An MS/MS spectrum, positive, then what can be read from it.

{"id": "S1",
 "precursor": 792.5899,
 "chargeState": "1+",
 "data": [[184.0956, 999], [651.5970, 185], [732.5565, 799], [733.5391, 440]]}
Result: Best ion formula, uncertain: C46H83NO7P+. A better scan would help confirm this. RT 1174 s.

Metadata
Sample origin: Homo sapiens
MS platform: LTQ Velos ETD
Clinical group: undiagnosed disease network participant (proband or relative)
Method: LC-MS/MS lipidomics, positive mode
Material: blood plasma
Project: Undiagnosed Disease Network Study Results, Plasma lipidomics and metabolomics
